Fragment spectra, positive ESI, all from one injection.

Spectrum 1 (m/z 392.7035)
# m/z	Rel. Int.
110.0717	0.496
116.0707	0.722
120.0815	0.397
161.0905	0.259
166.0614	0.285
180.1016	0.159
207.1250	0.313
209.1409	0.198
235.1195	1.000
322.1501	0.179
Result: Low-mass fragments fit 120.0815 C8H10N+, 116.0707 C5H10NO2+, 110.0717 C5H8N3+. Often a marker: 120.0815 (phenylalanine immonium), 110.0717 (histidine immonium); isomers are possible. Observed at 189 s.

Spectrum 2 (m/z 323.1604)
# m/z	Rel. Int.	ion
96.0824	0.027
124.0762	0.255	C7H10NO+
125.0800	0.022
136.0760	0.406	C8H10NO+
137.0786	0.037
164.0711	1.000	C9H10NO2+
165.0745	0.109
182.0816	0.139	C9H12NO3+
Result: Best ion formula, uncertain: C16H23N2O5+. (p = 0.51). Observed at 199 s.

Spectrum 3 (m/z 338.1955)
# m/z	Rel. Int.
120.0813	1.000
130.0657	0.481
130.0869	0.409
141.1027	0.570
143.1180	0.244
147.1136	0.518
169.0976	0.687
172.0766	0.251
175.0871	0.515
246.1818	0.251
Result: Low-mass fragments fit 147.1136 C6H15N2O2+, 141.1027 C7H13N2O+, 130.0869 C6H12NO2+, 130.0657 C9H8N+, 120.0813 C8H10N+. Often a marker: 130.0657 (indole methylene), 120.0813 (phenylalanine immonium); isomers are possible. Observed at 173 s.

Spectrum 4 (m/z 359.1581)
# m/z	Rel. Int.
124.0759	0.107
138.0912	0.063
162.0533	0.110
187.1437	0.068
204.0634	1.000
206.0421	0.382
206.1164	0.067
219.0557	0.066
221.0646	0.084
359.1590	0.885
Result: Low-mass fragments fit 124.0759 C7H10NO+. Observed at 218 s.

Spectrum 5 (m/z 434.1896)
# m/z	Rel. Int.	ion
127.0865	0.172	C6H11N2O+
169.0979	0.536	C8H13N2O2+
201.0721	0.283
257.1986	0.091	C12H25N4O2+
306.1309	0.079	C12H24N3O2S2+
323.1569	0.133	C12H27N4O2S2+
374.1693	0.094	C15H28N5O2S2+
392.1784	0.112	C15H30N5O3S2+
416.1769	0.095
434.1889	1.000	precursor
Result: C17H32N5O4S2+; most likely C17H31N5O4S2 as [M+H]+. No structure assigned. (p = 0.84). Observed at 30 s.

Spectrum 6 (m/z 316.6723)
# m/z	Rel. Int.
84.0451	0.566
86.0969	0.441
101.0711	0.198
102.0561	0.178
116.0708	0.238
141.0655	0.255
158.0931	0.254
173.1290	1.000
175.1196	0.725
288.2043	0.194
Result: Low-mass fragments fit 116.0708 C5H10NO2+, 101.0711 C4H9N2O+, 86.0969 C5H12N+, 84.0451 C4H6NO+. Often a marker: 86.0969 (leucine or isoleucine immonium), 84.0451 (glutamate or glutamine fragment); isomers are possible. Observed at 48 s.

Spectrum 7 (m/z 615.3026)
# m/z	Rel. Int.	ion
184.0981	0.192	C9H14NO3+
193.1338	0.248	C11H17N2O+
194.0817	0.477	C10H12NO3+
238.0707	0.515	C9H10N4O4+•
240.0876	0.211	C11H14NO5+
291.1341	0.241	C15H19N2O4+
414.2033	1.000	C22H28N3O5+
415.2043	0.293
474.2239	0.306	C24H32N3O7+
597.2931	0.348	C31H41N4O8+
Result: C31H43N4O9+; most likely C31H42N4O9 as [M+H]+. No structure assigned. (p = 0.82). Observed at 239 s.

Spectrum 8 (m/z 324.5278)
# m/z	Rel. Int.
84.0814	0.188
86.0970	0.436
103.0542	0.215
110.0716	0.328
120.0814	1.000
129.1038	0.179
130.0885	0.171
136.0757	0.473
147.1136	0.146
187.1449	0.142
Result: Low-mass fragments fit 120.0814 C8H10N+, 110.0716 C5H8N3+, 103.0542 C8H7+, 86.0970 C5H12N+, 84.0814 C5H10N+. Often a marker: 120.0814 (phenylalanine immonium), 110.0716 (histidine immonium), 86.0970 (leucine or isoleucine immonium); isomers are possible. Observed at 190 s.

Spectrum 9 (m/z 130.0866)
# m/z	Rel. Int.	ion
80.0505	0.056	C5H6N+
81.0719	0.035
82.0660	0.381	C5H8N+
83.0689	0.036
84.0816	1.000	C5H10N+
93.0685	0.039
95.0865	0.132
96.0811	0.148
110.0973	0.083
112.1128	0.066
Result: C6H12NO2+; most likely C6H11NO2 as [M+H]+. No structure assigned. A better scan would help confirm this. (p = 0.88). Observed at 18 s.
Structure candidates for C6H11NO2 [M+H]+, most likely first: 10% N-Methyl-L-proline, CN1CCCC1C(=O)O | 90% something else

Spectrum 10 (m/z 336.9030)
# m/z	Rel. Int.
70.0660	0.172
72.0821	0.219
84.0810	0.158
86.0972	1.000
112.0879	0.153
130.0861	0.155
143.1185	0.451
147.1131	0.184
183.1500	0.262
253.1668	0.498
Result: Low-mass fragments fit 86.0972 C5H12N+, 84.0810 C5H10N+, 70.0660 C4H8N+. Often a marker: 86.0972 (leucine or isoleucine immonium), 84.0810 (lysine or pipecolate immonium), 70.0660 (proline immonium); isomers are possible. Observed at 211 s.

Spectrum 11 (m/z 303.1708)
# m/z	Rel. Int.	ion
120.0835	0.081
121.0897	0.093
124.0759	0.182	C7H10NO+
138.0927	0.099	C8H12NO+
180.1024	1.000	C10H14NO2+
181.1056	0.075
243.1127	0.135	C14H15N2O2+
257.1272	0.143
258.1135	0.116	C15H16NO3+
285.1242	0.080
Result: C17H23N2O3+; most likely C17H22N2O3 as [M+H]+. No structure assigned. A better scan would help confirm this. (p = 0.79). Observed at 218 s.
Structure candidates for C17H22N2O3 [M+H]+, most likely first: 28% Emivirine, CCOCn1c(Cc2ccccc2)c(C(C)C)c(=O)[nH]c1=O | 72% something else

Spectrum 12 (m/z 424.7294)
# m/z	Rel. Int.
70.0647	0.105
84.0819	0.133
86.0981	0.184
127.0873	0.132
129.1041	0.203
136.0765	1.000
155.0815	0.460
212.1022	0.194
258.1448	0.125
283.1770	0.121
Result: Low-mass fragments fit 136.0765 C8H10NO+, 127.0873 C6H11N2O+, 70.0647 C4H8N+. Often a marker: 136.0765 (tyrosine immonium); isomers are possible. Observed at 158 s.

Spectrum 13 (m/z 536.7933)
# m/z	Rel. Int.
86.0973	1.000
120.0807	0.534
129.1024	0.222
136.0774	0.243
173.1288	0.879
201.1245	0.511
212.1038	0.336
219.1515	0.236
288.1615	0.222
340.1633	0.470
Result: Low-mass fragments fit 120.0807 C8H10N+, 86.0973 C5H12N+. Often a marker: 120.0807 (phenylalanine immonium), 86.0973 (leucine or isoleucine immonium); isomers are possible. Observed at 206 s.

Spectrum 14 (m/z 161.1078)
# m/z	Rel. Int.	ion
91.0550	0.066	C7H7+
115.0545	0.186	C9H7+
117.0697	0.214	C9H9+
127.0548	0.057
142.0653	0.029
143.0735	0.403	C10H9N+•
144.0809	1.000	C10H10N+
145.0661	0.059
145.0848	0.117
155.0620	0.097
Result: Likely Tryptamine, NCCc1c[nH]c2ccccc12 (C10H12N2, [M+H]+). (p = 0.83). Observed at 94 s.
Structure candidates for C10H12N2 [M+H]+, most likely first: 83% Tryptamine, NCCc1c[nH]c2ccccc12 | 17% something else

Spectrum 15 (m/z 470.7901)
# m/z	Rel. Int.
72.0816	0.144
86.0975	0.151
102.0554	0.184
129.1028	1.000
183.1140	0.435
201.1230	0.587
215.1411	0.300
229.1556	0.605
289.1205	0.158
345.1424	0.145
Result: Low-mass fragments fit 129.1028 C6H13N2O+, 102.0554 C4H8NO2+, 72.0816 C4H10N+. Observed at 222 s.

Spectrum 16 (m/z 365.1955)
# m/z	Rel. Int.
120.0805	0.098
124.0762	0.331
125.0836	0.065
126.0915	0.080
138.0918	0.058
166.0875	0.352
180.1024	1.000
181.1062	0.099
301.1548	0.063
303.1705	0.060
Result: Low-mass fragments fit 166.0875 C9H12NO2+, 138.0918 C8H12NO+, 124.0762 C7H10NO+, 120.0805 C8H10N+. Observed at 185 s.

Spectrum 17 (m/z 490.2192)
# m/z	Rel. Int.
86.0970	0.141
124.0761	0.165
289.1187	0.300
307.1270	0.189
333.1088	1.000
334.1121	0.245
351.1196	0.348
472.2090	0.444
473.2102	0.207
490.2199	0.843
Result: Neutral losses: H2O to 472.2090. Low-mass fragments fit 124.0761 C7H10NO+, 86.0970 C5H12N+. Observed at 206 s.

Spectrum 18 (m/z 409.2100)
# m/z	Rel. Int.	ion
86.0972	0.365	C5H12N+
136.0766	0.239	C8H10NO+
138.0927	0.112	C8H12NO+
141.1023	0.316	C7H13N2O+
155.1180	0.542	C8H15N2O+
165.0555	0.125	C9H9O3+
166.0863	0.104	C9H12NO2+
182.0812	0.187	C9H12NO3+
183.1132	0.394	C9H15N2O2+
200.1401	1.000	C9H18N3O2+
Result: Tentatively Asn-Leu-Tyr, CC(C)CC(NC(=O)C(N)CC(N)=O)C(=O)NC(Cc1ccc(O)cc1)C(=O)O or a related isomer (C19H28N4O6, [M+H]+). (p = 0.52). Observed at 166 s.
Structure candidates for C19H28N4O6 [M+H]+, most likely first: 42% Asn-Leu-Tyr, CC(C)CC(NC(=O)C(N)CC(N)=O)C(=O)NC(Cc1ccc(O)cc1)C(=O)O | 10% Asn-Ile-Tyr, CCC(C)C(NC(=O)C(N)CC(N)=O)C(=O)NC(Cc1ccc(O)cc1)C(=O)O | 48% something else

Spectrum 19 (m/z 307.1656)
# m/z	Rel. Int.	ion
122.0592	0.030
124.0753	0.152	C7H10NO+
136.0763	0.633	C8H10NO+
137.0791	0.060
138.0920	0.495	C8H12NO+
152.0703	0.106	C8H10NO2+
164.0713	1.000	C9H10NO2+
165.0752	0.115
166.0855	0.061
182.0819	0.032
Result: Composition C16H23N2O4+; not identified further. A better scan would help confirm this. (p = 0.94). Observed at 212 s.

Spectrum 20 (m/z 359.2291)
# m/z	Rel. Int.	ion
83.0608	0.202	C4H7N2+
84.0448	0.325	C4H6NO+
86.0965	0.429	C5H12N+
129.0663	0.306	C5H9N2O2+
130.0859	0.221	C6H12NO2+
147.1129	0.274	C6H15N2O2+
152.1074	0.170	C9H14NO+
196.1449	1.000	C10H18N3O+
197.1294	0.749	C10H17N2O2+
214.1542	0.316
Result: Tentatively Gln-Leu-Val, CC(C)CC(NC(=O)C(N)CCC(N)=O)C(=O)NC(C(=O)O)C(C)C or a related isomer (C16H30N4O5, [M+H]+). (p = 0.51). Observed at 160 s.
Structure candidates for C16H30N4O5 [M+H]+, most likely first: 15% Gln-Leu-Val, CC(C)CC(NC(=O)C(N)CCC(N)=O)C(=O)NC(C(=O)O)C(C)C | 4% Gln-Ile-Val, CCC(C)C(NC(=O)C(N)CCC(N)=O)C(=O)NC(C(=O)O)C(C)C | 81% something else

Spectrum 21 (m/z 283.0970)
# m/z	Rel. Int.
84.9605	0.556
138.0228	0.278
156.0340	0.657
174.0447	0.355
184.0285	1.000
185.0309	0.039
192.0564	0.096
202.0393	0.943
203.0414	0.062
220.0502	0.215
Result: Likely calcium adduct ion: CaC11H19N2O4+. (p = 0.78). Observed at 38 s.

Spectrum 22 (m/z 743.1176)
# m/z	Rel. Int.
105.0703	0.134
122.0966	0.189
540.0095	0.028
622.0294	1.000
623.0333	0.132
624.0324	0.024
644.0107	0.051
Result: Low-mass fragments fit 122.0966 C8H12N+, 105.0703 C8H9+. Observed at 51 s.

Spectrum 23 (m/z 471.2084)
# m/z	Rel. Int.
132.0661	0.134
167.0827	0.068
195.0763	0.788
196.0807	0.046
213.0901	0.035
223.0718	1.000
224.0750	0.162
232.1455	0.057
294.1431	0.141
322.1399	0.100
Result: Candidate ion formulas, none certain: C20H31N4O9+ 0.09. Low-mass fragments fit 132.0661 C5H10NO3+. Observed at 42 s.

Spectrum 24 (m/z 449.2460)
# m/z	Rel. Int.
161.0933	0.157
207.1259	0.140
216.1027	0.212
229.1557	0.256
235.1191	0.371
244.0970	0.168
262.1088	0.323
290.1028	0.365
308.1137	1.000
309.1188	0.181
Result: Likely magnesium adduct ion: MgC17H37N4O8+. A better scan would help confirm this. (p = 0.80). Observed at 221 s.

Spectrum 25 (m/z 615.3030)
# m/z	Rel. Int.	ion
193.1331	0.345
194.0816	0.726	C10H12NO3+
238.0724	0.614	C11H12NO5+
240.0885	0.345	C11H14NO5+
293.1493	0.335	C15H21N2O4+
311.1591	0.276
414.2029	1.000	C22H28N3O5+
415.2023	0.326	C23H29NO6+•
474.2225	0.412
597.2908	0.424
Result: C31H43N4O9+; most likely C31H42N4O9 as [M+H]+. No structure assigned. (p = 0.81). Observed at 234 s.

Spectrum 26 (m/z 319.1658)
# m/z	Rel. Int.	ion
120.0801	0.099
124.0771	0.146	C7H10NO+
134.0631	0.160
135.0682	0.139	C8H9NO+•
148.0764	1.000	C9H10NO+
149.0817	0.111
166.0872	0.881	C9H12NO2+
176.0711	0.326	C10H10NO2+
194.0820	0.854	C10H12NO3+
257.1336	0.090
Result: C17H23N2O4+; most likely C17H22N2O4 as [M+H]+. No structure assigned. (p = 0.86). Observed at 237 s.

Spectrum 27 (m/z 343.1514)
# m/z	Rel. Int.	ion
84.0819	0.941	C5H10N+
130.0860	0.427	C6H12NO2+
148.1118	0.602	C10H14N+
176.1072	0.603	C11H14NO+
202.0883	0.726
209.1284	0.393	C11H17N2O2+
219.1131	1.000	C12H15N2O2+
244.0974	0.500	C14H14NO3+
261.1237	0.794	C14H17N2O3+
265.1187	0.464	C13H17N2O4+
Result: C15H23N2O7+; most likely C15H22N2O7 as [M+H]+. No structure assigned. (p = 0.87). Observed at 29 s.
Structure candidates for C15H22N2O7 [M+H]+, most likely first: 13% NC(CCCCn1c(C(=O)O)ccc1C1OCC(O)C1O)C(=O)O (in silico) | 87% something else

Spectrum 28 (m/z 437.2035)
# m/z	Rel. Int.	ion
116.0705	0.130	C5H10NO2+
120.0807	0.106	C8H10N+
122.0602	0.069	C7H8NO+
173.0917	0.065	C7H13N2O3+
195.0769	0.939	C9H11N2O3+
196.0812	0.092
223.0715	1.000	C10H11N2O4+
224.0740	0.141
232.1448	0.107	C13H18N3O+
294.1438	0.083
Result: Best ion formula, uncertain: C20H29N4O7+. (p = 0.58). Observed at 167 s.

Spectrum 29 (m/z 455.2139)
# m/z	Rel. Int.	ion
116.0707	0.124	C5H10NO2+
122.0611	0.031
195.0768	0.675	C9H11N2O3+
196.0807	0.072
223.0716	1.000	C10H11N2O4+
224.0755	0.128
232.1457	0.034
294.1453	0.106	C14H20N3O4+
295.1488	0.027
322.1389	0.096
Result: Best ion formula, uncertain: C20H31N4O8+. The call may need more than this one scan. (p = 0.60). Observed at 152 s.

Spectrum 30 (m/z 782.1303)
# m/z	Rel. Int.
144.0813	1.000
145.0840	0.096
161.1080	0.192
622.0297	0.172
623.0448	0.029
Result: Low-mass fragments fit 161.1080 C10H13N2+, 144.0813 C10H10N+. Observed at 93 s.

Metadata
Species: Acinonyx jubatus
MS platform: maXis
Health: healthy
Material: feces
Dataset: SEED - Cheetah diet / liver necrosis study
